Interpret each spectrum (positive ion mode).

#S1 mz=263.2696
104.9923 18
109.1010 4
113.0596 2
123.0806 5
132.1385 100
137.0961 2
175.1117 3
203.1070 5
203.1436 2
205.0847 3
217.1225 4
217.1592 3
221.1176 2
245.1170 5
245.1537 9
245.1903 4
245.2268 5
Ion formula probably C14H35N2O2+. Eluted at 565 s.
Peaks: 132.1385 C7H18NO+ (C7H17NO lost)

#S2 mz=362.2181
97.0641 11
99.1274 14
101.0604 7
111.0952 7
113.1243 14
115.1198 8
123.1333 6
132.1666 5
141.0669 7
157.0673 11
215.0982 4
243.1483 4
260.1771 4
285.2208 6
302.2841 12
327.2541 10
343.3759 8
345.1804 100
The ion is C17H32NO7+. This scan alone may not settle the call. Eluted at 570 s.

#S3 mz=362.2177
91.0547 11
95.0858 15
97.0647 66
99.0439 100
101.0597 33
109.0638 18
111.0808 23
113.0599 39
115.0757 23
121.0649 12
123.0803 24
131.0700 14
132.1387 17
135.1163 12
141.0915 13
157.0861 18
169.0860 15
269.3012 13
Ion C17H32NO7+, likely [M+NH4]+ of C17H28O7; structure open. Eluted at 549 s.
Peaks: 91.0547 C7H7+ | 95.0858 C7H11+ | 97.0647 C6H9O+ | 99.0439 C5H7O2+ | 101.0597 C5H9O2+ | 111.0808 C7H11O+ | 113.0599 C6H9O2+ | 115.0757 C6H11O2+ | 121.0649 C8H9O+ | 123.0803 C8H11O+ | 131.0700 C6H11O3+ | 135.1163 C10H15+ | 141.0915 C8H13O2+ | 157.0861 C8H13O3+ | 169.0860 C9H13O3+ (C8H19NO4 lost)

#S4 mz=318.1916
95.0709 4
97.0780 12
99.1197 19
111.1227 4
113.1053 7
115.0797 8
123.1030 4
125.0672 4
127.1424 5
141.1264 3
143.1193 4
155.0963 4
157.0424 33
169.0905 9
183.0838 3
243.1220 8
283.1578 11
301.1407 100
The ion is C15H28NO6+. This scan alone may not settle the call. Much of the strong signal is not assigned to this ion. Eluted at 552 s.

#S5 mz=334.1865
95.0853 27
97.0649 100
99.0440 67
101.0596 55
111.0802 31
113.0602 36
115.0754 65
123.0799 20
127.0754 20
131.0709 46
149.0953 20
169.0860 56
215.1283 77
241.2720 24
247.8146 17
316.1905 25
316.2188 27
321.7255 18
Ion formula probably C15H28NO7+. The call may need more than this one scan. Eluted at 550 s.
Peaks: 95.0853 C7H11+ | 97.0649 C6H9O+ | 99.0440 C5H7O2+ | 101.0596 C5H9O2+ | 111.0802 C7H11O+ | 113.0602 C6H9O2+ | 115.0754 C6H11O2+ | 123.0799 C8H11O+ | 127.0754 C7H11O2+ | 131.0709 C6H11O3+ | 149.0953 C10H13O+ (C5H15NO6 lost) | 169.0860 C9H13O3+ (C6H15NO4 lost) | 215.1283 C11H19O4+ (C4H9NO3 lost)

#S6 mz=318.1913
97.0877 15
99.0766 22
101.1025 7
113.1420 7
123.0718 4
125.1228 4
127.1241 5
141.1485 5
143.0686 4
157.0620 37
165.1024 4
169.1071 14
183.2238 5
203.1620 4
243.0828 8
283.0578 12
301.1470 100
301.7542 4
The ion is C15H28NO6+. This scan alone may not settle the call. Much of the strong signal is not assigned to this ion. Eluted at 561 s.

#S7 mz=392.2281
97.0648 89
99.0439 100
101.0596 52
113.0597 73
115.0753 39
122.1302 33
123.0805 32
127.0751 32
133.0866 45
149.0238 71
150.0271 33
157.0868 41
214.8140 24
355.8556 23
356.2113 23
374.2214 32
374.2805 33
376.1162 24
Ion formula probably C18H34NO8+. This scan alone may not settle the call. Eluted at 573 s.
Peaks: 97.0648 C6H9O+ | 99.0439 C5H7O2+ | 101.0596 C5H9O2+ | 113.0597 C6H9O2+ | 115.0753 C6H11O2+ | 123.0805 C8H11O+ | 127.0751 C7H11O2+ | 133.0866 C6H13O3+ | 149.0238 C8H5O3+ | 157.0868 C8H13O3+

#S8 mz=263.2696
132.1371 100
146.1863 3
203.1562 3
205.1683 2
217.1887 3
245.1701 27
Ion formula probably C14H35N2O2+. This scan alone may not settle the call. Eluted at 566 s.

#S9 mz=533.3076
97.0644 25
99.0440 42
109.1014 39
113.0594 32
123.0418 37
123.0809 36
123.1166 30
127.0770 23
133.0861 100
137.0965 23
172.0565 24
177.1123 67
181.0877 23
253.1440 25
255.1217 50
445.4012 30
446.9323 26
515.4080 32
Ion formula probably C28H46NaO8+. This scan alone may not settle the call. Eluted at 546 s.
Peaks: 97.0644 C6H9O+ | 99.0440 C5H7O2+ | 109.1014 C8H13+ | 113.0594 C6H9O2+ | 123.0418 C5H8NaO2+ | 123.0809 C8H11O+ | 123.1166 C9H15+ | 137.0965 C9H13O+ | 253.1440 C14H21O4+

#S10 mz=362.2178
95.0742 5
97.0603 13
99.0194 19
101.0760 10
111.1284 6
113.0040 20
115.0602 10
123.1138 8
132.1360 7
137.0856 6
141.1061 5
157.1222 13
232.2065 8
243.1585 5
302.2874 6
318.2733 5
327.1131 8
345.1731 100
The ion is C17H32NO7+. This scan alone may not settle the call. Eluted at 541 s.

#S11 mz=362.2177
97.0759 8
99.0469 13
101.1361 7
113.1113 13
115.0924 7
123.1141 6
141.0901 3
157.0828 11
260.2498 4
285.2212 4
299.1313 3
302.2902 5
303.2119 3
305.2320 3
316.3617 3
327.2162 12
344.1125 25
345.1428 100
The ion is C17H32NO7+. This scan alone may not settle the call. Eluted at 550 s.

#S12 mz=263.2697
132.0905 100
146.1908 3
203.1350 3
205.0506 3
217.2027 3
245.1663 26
Ion formula probably C14H35N2O2+. This scan alone may not settle the call. Eluted at 545 s.

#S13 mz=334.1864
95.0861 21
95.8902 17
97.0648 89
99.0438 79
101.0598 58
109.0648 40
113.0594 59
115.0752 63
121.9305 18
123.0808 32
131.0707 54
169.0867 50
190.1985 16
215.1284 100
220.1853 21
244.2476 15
Ion formula probably C15H28NO7+. The call may need more than this one scan. Eluted at 540 s.
Peaks: 95.0861 C7H11+ | 97.0648 C6H9O+ | 99.0438 C5H7O2+ | 101.0598 C5H9O2+ | 109.0648 C7H9O+ | 113.0594 C6H9O2+ | 115.0752 C6H11O2+ | 123.0808 C8H11O+ | 131.0707 C6H11O3+ | 169.0867 C9H13O3+ (C6H15NO4 lost) | 215.1284 C11H19O4+ (C4H9NO3 lost)

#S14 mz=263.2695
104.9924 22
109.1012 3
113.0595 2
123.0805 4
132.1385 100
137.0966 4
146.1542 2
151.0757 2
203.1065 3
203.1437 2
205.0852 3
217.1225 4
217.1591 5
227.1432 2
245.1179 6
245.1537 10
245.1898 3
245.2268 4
Ion formula probably C14H35N2O2+. Eluted at 574 s.
Peaks: 132.1385 C7H18NO+ (C7H17NO lost)

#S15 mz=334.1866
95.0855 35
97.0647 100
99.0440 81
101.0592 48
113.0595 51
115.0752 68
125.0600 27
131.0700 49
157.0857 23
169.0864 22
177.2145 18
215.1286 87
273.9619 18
Ion formula probably C15H28NO7+. The call may need more than this one scan. Eluted at 569 s.
Peaks: 95.0855 C7H11+ | 97.0647 C6H9O+ | 99.0440 C5H7O2+ | 101.0592 C5H9O2+ | 113.0595 C6H9O2+ | 115.0752 C6H11O2+ | 125.0600 C7H9O2+ | 131.0700 C6H11O3+ | 157.0857 C8H13O3+ (C7H15NO4 lost) | 169.0864 C9H13O3+ (C6H15NO4 lost) | 215.1286 C11H19O4+ (C4H9NO3 lost)

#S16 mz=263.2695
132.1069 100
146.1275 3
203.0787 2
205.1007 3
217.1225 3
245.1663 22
Ion formula probably C14H35N2O2+. This scan alone may not settle the call. Much of the strong signal is not assigned to this ion. Eluted at 575 s.

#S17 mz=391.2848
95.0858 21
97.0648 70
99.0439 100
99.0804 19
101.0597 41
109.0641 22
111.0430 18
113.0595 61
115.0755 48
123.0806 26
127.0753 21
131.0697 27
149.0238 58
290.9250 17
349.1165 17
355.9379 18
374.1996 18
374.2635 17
Ion C24H39O4+, likely [M+H]+ of C24H38O4; structure open. Eluted at 556 s.
Peaks: 95.0858 C7H11+ | 97.0648 C6H9O+ | 99.0439 C5H7O2+ | 99.0804 C6H11O+ | 101.0597 C5H9O2+ | 109.0641 C7H9O+ | 113.0595 C6H9O2+ | 115.0755 C6H11O2+ | 123.0806 C8H11O+ | 127.0753 C7H11O2+ | 131.0697 C6H11O3+ | 149.0238 C8H5O3+

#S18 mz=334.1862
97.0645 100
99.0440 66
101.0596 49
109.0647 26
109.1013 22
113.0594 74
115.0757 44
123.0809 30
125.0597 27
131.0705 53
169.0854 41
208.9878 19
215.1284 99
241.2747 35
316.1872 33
Ion formula probably C15H28NO7+. The call may need more than this one scan. Eluted at 559 s.
Peaks: 97.0645 C6H9O+ | 99.0440 C5H7O2+ | 101.0596 C5H9O2+ | 109.0647 C7H9O+ | 109.1013 C8H13+ | 113.0594 C6H9O2+ | 115.0757 C6H11O2+ | 123.0809 C8H11O+ | 125.0597 C7H9O2+ | 131.0705 C6H11O3+ | 169.0854 C9H13O3+ (C6H15NO4 lost) | 215.1284 C11H19O4+ (C4H9NO3 lost)

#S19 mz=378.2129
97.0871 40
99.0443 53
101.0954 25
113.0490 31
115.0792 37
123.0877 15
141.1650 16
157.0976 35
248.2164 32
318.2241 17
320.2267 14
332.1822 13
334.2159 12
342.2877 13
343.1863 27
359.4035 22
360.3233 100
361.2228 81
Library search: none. No confident formula. Low-mass fragments fit 157.0976 C7H13N2O2+, 99.0443 C5H7O2+. Eluted at 539 s.

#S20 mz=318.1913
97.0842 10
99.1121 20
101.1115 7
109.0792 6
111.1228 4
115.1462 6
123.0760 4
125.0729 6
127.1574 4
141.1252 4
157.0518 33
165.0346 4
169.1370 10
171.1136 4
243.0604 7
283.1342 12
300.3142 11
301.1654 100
Ion formula probably C15H28NO6+. Eluted at 542 s.
Peaks: 157.0518 C10H7NO+• | 301.1654 C15H25O6+ (NH3 lost)

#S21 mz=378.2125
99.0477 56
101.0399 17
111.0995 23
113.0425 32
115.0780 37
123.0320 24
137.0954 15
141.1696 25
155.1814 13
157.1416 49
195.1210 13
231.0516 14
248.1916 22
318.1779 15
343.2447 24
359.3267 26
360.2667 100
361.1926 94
Ion formula probably C17H32NO8+. The call may need more than this one scan. Eluted at 577 s.

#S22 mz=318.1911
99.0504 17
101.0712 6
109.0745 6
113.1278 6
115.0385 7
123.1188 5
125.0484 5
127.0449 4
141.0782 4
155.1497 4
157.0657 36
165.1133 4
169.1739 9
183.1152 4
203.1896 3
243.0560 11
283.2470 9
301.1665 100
Ion formula probably C15H28NO6+. This scan alone may not settle the call. Eluted at 573 s.

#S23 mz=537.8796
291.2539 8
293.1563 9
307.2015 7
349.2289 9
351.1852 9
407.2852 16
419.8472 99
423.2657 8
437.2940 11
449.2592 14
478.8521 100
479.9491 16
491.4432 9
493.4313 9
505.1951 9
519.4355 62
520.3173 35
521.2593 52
Likely inorganic or metal-containing ion. This scan alone may not settle the call. Eluted at 564 s.

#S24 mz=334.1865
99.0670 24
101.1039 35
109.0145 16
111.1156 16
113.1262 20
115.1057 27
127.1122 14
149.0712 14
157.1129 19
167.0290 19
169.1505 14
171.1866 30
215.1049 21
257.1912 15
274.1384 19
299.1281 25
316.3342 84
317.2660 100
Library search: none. No confident formula. Low-mass fragments fit 127.1122 C8H15O+. Eluted at 551 s.

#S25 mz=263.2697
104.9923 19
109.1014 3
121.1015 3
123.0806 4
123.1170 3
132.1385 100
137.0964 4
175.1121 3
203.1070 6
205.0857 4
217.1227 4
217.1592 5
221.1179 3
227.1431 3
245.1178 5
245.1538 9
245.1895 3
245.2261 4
Ion formula probably C14H35N2O2+. Eluted at 544 s.
Peaks: 132.1385 C7H18NO+ (C7H17NO lost)

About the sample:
MS platform: LTQ Velos ETD
Study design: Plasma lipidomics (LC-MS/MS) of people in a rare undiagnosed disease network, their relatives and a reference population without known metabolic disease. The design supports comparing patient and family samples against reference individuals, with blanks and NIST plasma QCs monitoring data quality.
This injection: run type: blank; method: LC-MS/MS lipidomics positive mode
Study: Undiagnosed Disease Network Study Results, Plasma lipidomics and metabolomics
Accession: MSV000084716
